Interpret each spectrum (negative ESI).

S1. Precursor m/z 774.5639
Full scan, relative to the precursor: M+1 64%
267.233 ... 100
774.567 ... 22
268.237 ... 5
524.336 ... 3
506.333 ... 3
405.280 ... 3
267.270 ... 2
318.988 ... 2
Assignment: Best ion formula, uncertain: C42H81NO9P-. Confidence 0.66. Elutes at 14.4 min. Energy setting: 30.
Peak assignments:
m/z 267.233 C17H31O2-
m/z 774.567 precursor

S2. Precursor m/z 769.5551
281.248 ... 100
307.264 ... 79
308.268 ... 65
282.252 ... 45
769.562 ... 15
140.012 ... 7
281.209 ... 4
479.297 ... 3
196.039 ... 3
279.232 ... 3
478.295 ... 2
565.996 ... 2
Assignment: Probably PE 38:3, C43H80NO8P, as [M-H]-. The selected precursor is its M+1 isotope peak. Confidence 0.79. Elutes at 14.3 min. Energy setting: 30.

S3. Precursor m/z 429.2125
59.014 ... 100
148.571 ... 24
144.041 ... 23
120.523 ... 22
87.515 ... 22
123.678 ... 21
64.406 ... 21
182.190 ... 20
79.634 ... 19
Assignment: Best ion formula, uncertain: C21H33O9-. This scan alone may not settle the call. Much of the strong signal is not assigned to this ion. The spectrum may be mixed. Elutes at 14.3 min. Energy setting: 30.

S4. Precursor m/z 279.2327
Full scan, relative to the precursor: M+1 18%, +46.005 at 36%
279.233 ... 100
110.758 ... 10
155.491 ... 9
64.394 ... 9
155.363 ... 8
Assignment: Best ion formula, uncertain: C18H31O2-. This scan alone may not settle the call. Elutes at 14.3 min. Energy setting: 30.

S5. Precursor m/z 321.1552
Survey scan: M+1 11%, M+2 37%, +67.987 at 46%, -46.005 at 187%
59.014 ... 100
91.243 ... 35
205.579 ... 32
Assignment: Composition C14H25O8-; not identified further. This scan alone may not settle the call. Confidence 0.96. Elutes at 14.3 min. Energy setting: 30.
Peak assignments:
m/z 59.014 C2H3O2-

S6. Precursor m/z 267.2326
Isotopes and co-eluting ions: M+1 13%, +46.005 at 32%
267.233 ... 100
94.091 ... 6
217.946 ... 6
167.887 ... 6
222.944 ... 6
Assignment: Composition C17H31O2-; not identified further. Possibly formed in the source. Elutes at 14.3 min. Energy setting: 30.

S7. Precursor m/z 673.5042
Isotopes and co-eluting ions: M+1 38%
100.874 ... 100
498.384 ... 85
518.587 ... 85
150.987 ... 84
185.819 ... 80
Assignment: Likely inorganic or metal-containing ion. Confidence 0.65. Elutes at 14.4 min. Energy setting: 30.

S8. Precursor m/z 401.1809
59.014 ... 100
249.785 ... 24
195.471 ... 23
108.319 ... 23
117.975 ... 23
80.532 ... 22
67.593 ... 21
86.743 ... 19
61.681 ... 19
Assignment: Best ion formula, uncertain: C19H29O9-. Much of the strong signal is not assigned to this ion. The spectrum may be mixed. Elutes at 14.3 min. Energy setting: 30.

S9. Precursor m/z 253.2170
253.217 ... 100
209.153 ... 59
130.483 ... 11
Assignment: Composition C16H29O2-; not identified further. This scan alone may not settle the call. The spectrum may be mixed. Elutes at 14.3 min. Energy setting: 30.

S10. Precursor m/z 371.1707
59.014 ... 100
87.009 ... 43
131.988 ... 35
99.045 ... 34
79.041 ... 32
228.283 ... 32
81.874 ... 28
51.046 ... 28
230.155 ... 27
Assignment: Best ion formula, uncertain: C18H27O8-. This scan alone may not settle the call. Confidence 0.89. The spectrum may be mixed. Elutes at 14.3 min. Energy setting: 30.
Peak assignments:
m/z 59.014 C2H3O2-
m/z 79.041 C2H7O3-
m/z 87.009 C3H3O3-
m/z 99.045 C5H7O2-

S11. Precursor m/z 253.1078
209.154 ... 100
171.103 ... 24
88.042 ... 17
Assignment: Best ion formula, uncertain: C13H17O5-. This ion alone may not settle the call. The spectrum may be mixed. Elutes at 14.3 min. Energy setting: 30.

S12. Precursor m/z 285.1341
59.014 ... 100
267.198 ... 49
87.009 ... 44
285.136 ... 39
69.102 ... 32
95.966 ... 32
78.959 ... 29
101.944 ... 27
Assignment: Best ion formula, uncertain: C14H21O6-. This scan alone may not settle the call. The spectrum may be mixed. Elutes at 14.3 min. Energy setting: 30.

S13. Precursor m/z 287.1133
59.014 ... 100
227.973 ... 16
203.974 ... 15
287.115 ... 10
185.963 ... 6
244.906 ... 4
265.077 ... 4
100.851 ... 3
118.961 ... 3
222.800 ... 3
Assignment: Best ion formula, uncertain: C13H19O7-. This scan alone may not settle the call. Confidence 0.71. The spectrum may be mixed. Elutes at 14.3 min. Energy setting: 30.
Peak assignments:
m/z 59.014 C2H3O2-
m/z 287.115 precursor

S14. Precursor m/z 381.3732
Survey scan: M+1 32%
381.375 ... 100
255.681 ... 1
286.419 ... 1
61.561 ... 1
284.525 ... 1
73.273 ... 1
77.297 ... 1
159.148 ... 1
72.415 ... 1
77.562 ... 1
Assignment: Best ion formula, uncertain: C25H49O2-. This scan alone may not settle the call. Elutes at 14.3 min. Energy setting: 30.

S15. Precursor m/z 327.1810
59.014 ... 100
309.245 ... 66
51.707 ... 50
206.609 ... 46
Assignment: Best ion formula, uncertain: C17H27O6-. The spectrum may be mixed. Elutes at 14.3 min. Energy setting: 30.

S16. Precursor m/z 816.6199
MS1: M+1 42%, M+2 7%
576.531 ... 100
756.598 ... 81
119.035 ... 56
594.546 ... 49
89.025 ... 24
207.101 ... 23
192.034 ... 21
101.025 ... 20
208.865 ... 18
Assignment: Composition C45H86NO11-; not identified further. Class: Sphingolipids. Confidence 0.97. Elutes at 14.3 min. Energy setting: 30.
Peak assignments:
m/z 89.025 C3H5O3-
m/z 101.025 C4H5O3-
m/z 119.035 C4H7O4-
m/z 594.546 C37H72NO4-
m/z 756.598 C43H82NO9-

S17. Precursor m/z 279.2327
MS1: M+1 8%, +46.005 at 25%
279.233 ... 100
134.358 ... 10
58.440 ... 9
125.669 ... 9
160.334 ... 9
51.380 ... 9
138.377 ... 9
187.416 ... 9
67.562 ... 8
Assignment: Best ion formula, uncertain: C18H31O2-. This scan alone may not settle the call. Elutes at 14.4 min. Energy setting: 30.

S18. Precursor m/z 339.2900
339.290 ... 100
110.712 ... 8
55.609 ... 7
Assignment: Best ion formula, uncertain: C21H39O3-. This scan alone may not settle the call. The spectrum may be mixed. Elutes at 14.4 min. Energy setting: 30.

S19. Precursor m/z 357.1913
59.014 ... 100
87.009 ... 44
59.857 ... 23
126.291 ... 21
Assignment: Composition C18H29O7-; not identified further. Confidence 0.97. The spectrum may be mixed. Elutes at 14.3 min. Energy setting: 30.
Peak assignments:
m/z 59.014 C2H3O2-
m/z 87.009 C3H3O3-

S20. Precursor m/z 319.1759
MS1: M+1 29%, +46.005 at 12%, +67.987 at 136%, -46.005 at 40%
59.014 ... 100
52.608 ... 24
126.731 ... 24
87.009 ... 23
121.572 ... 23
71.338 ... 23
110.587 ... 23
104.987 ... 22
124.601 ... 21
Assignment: Best ion formula, uncertain: C15H27O7-. Much of the strong signal is not assigned to this ion. Elutes at 14.3 min. Energy setting: 30.

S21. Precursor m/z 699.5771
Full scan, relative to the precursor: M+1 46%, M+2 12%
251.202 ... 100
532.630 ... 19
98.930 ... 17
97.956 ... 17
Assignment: Best ion formula, uncertain: C41H79O8-. This ion alone may not settle the call. Confidence 0.56. Elutes at 14.3 min. Energy setting: 30.
Peak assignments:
m/z 251.202 C16H27O2-

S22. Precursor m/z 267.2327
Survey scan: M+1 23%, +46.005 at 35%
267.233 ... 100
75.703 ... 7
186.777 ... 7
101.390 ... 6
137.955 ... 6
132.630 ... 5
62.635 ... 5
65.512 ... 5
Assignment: Composition C17H31O2-; not identified further. Possibly formed in the source. Elutes at 14.4 min. Energy setting: 30.

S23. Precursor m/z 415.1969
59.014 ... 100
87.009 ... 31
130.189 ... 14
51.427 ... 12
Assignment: Composition C20H31O9-; not identified further. Confidence 0.96. The spectrum may be mixed. Elutes at 14.4 min. Energy setting: 30.
Peak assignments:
m/z 59.014 C2H3O2-
m/z 87.009 C3H3O3-

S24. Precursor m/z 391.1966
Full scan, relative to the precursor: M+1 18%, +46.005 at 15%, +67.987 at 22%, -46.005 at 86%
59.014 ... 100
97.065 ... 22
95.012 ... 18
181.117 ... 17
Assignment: Best ion formula, uncertain: C18H31O9-. Confidence 0.81. Elutes at 14.3 min. Energy setting: 30.
Peak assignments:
m/z 59.014 C2H3O2-
m/z 97.065 C6H9O-

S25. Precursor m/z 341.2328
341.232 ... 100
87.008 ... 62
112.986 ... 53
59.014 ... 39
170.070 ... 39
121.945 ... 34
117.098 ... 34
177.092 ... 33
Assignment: Best ion formula, uncertain: C19H33O5-. The spectrum may be mixed. Elutes at 14.3 min. Energy setting: 30.

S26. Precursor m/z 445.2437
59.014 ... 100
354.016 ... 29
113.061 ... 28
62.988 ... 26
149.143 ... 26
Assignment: Best ion formula, uncertain: C22H37O9-. This scan alone may not settle the call. Confidence 0.74. The spectrum may be mixed. Elutes at 14.3 min. Energy setting: 30.
Peak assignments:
m/z 59.014 C2H3O2-
m/z 113.061 C6H9O2-

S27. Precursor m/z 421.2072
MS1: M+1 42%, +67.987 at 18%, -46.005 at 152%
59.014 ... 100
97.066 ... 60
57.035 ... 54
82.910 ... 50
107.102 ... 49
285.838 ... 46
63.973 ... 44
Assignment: Best ion formula, uncertain: C19H33O10-. This scan alone may not settle the call. Confidence 0.69. Elutes at 14.4 min. Energy setting: 30.
Peak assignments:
m/z 57.035 C3H5O-
m/z 59.014 C2H3O2-
m/z 97.066 C6H9O-

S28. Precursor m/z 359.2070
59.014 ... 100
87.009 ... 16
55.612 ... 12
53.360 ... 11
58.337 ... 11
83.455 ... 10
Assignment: Best ion formula, uncertain: C18H31O7-. Confidence 0.90. The spectrum may be mixed. Elutes at 14.3 min. Energy setting: 30.
Peak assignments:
m/z 59.014 C2H3O2-
m/z 87.009 C3H3O3-

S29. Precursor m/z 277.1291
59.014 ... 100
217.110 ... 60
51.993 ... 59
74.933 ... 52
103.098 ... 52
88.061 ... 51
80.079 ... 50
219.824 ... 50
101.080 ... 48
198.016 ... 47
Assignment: Composition C12H21O7-; not identified further. This scan alone may not settle the call. Much of the strong signal is not assigned to this ion. The spectrum may be mixed. Elutes at 14.4 min. Energy setting: 30.

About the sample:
Source: Caenorhabditis elegans
Acquired on: Thermo Orbitrap ID-X Tribrid
Run details: method: negative mode lipidomics, C18; genotype: osm-8(dr170) ptr-23(dr180) double mutant; time: day 1 adult; material: whole worms (day 1 adults); medium: NGM plates with OP50, 51 mM NaCl; chromatography: Reversed phase; Thermo Accucore Vanquish C18+ UHPLC (100 x 2.1mm, 1.5um)
Study: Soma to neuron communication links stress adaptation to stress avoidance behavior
